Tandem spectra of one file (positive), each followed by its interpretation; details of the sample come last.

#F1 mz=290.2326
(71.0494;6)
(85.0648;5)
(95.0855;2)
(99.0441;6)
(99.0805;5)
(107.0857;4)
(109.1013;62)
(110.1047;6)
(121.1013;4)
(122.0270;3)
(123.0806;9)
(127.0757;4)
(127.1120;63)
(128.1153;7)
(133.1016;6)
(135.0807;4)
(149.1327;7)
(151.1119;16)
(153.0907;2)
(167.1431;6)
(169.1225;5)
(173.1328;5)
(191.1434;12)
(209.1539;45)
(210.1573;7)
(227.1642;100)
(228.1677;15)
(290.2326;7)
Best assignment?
Ion C15H32NO4+, likely [M+NH4]+ of C15H28O4; structure open. Retention 2.8 min.
Assigned peaks: 290.2326 precursor | 227.1642 C13H23O3+ (loss of C2H9NO) | 209.1539 C13H21O2+ (loss of C2H11NO2) | 191.1434 C13H19O+ (loss of C2H13NO3) | 173.1328 C13H17+ | 151.1119 C10H15O+ | 149.1327 C11H17+ | 133.1016 C10H13+ | 127.1120 C8H15O+ | 123.0806 C8H11O+ | 121.1013 C9H13+ | 109.1013 C8H13+ | 107.0857 C8H11+ | 99.0805 C6H11O+ | 99.0441 C5H7O2+ | 85.0648 C5H9O+ | 71.0494 C4H7O+

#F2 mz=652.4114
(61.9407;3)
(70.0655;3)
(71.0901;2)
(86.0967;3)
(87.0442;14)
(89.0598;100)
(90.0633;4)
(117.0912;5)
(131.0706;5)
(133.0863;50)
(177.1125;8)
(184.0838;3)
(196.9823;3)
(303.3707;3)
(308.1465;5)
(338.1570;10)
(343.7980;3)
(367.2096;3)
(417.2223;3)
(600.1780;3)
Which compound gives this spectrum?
[M+NH4]+ of C28H58O15, probably HO-PEG14-OH, OCCOCCOCCOCCOCCOCCOCCOCCOCCOCCOCCOCCOCCOCCO. Class: Organooxygen compounds. Retention 2.9 min.
Assigned peaks: 177.1125 C8H17O4+ | 133.0863 C6H13O3+ | 131.0706 C6H11O3+ | 117.0912 C6H13O2+ | 89.0598 C4H9O2+ | 87.0442 C4H7O2+
Structure candidates for C28H58O15 [M+NH4]+, most likely first: HO-PEG14-OH, OCCOCCOCCOCCOCCOCCOCCOCCOCCOCCOCCOCCOCCOCCO 0.83 | something else 0.17

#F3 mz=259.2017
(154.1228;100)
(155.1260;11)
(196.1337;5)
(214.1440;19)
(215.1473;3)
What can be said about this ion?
Best ion formula, uncertain: C13H27N2O3+. Class: Carboxylic acids and derivatives. Retention 2.9 min.
Assigned peaks: 214.1440 C11H20NO3+ (loss of C2H7N) | 196.1337 C11H18NO2+ (loss of C2H9NO) | 154.1228 C9H16NO+
Structure candidates for C13H23NO3 [M+NH4]+, most likely first: 2-[1-[(butanoylamino)methyl]cyclohexyl]acetic acid, CCCC(=O)NCC1(CC(=O)O)CCCCC1 0.49 | 2-[1-[(2-methylpropanoylamino)methyl]cyclohexyl]acetic acid, CC(C)C(=O)NCC1(CC(=O)O)CCCCC1 0.03 | something else 0.48

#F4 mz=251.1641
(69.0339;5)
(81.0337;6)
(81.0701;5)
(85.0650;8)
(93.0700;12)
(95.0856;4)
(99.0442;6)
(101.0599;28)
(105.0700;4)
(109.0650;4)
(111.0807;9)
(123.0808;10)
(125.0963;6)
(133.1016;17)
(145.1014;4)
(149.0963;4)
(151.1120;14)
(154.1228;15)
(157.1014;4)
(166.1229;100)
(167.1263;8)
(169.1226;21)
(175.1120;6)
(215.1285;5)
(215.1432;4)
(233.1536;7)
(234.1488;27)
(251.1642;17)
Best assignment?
Ion formula C15H23O3+; adduct and structure open. Much of the strong signal is not assigned to this ion. Retention 3.0 min.

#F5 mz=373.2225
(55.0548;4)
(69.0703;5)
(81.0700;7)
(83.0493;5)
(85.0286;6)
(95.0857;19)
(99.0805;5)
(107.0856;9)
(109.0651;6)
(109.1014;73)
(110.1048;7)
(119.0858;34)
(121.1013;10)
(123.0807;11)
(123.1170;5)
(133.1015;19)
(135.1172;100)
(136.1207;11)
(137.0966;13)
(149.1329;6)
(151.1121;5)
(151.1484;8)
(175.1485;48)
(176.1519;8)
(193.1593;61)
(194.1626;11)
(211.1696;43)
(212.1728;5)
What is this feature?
Ion C19H33O7+, likely [M+H]+ of C19H32O7; structure open. Class: Fatty Acyls. Retention 3.0 min.
Assigned peaks: 211.1696 C13H23O2+ | 193.1593 C13H21O+ | 175.1485 C13H19+ | 151.1484 C11H19+ | 151.1121 C10H15O+ | 149.1329 C11H17+ | 137.0966 C9H13O+ | 135.1172 C10H15+ | 133.1015 C10H13+ | 123.1170 C9H15+ | 123.0807 C8H11O+ | 121.1013 C9H13+ | 119.0858 C9H11+ | 109.1014 C8H13+ | 109.0651 C7H9O+ | 107.0856 C8H11+ | 99.0805 C6H11O+ | 95.0857 C7H11+ | 85.0286 C4H5O2+ | 83.0493 C5H7O+ | 81.0700 C6H9+ | 69.0703 C5H9+
Structure candidates for C19H32O7 [M+H]+, most likely first: CC1=CC(=O)CC(C)(C)C1CCC(C)OC1OC(CO)C(O)C(O)C1O 0.12 | something else 0.88

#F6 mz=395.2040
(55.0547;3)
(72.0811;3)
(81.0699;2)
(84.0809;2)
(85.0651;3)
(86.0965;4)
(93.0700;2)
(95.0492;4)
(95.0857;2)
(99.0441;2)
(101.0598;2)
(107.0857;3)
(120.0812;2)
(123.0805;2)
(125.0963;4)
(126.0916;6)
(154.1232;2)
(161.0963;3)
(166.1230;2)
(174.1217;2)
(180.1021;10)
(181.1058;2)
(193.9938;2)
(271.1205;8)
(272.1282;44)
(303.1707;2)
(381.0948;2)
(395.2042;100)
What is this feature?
Low-mass fragments fit 166.1230 C10H16NO+, 154.1232 C9H16NO+, 126.0916 C7H12NO+, 125.0963 C8H13O+, 123.0805 C8H11O+, 120.0812 C8H10N+, 107.0857 C8H11+, 99.0441 C5H7O2+, 95.0492 C6H7O+, 86.0965 C5H12N+, 85.0651 C5H9O+, 84.0809 C5H10N+, 81.0699 C6H9+, 72.0811 C4H10N+, 55.0547 C4H7+. Retention 3.0 min.

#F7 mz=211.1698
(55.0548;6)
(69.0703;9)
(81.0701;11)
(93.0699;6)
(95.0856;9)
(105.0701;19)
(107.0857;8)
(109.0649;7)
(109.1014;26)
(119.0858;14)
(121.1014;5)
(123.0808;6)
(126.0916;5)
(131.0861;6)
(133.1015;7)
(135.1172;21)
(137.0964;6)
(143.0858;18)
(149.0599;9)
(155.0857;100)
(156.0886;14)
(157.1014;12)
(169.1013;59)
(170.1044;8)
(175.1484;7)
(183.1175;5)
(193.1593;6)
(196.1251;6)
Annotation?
Ion C13H23O2+, likely [M+H]+ of C13H22O2; structure open. Much of the strong signal is not assigned to this ion. Retention 3.0 min.

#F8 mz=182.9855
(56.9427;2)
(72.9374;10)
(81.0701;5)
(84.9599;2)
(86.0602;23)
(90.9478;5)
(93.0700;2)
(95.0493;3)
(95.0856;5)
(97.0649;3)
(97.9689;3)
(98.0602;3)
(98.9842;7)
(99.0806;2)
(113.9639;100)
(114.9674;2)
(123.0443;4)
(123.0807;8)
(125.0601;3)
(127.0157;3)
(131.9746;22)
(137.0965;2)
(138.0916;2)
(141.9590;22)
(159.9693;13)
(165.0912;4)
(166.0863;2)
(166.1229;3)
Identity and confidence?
Likely inorganic or metal-containing ion. Retention 3.0 min.
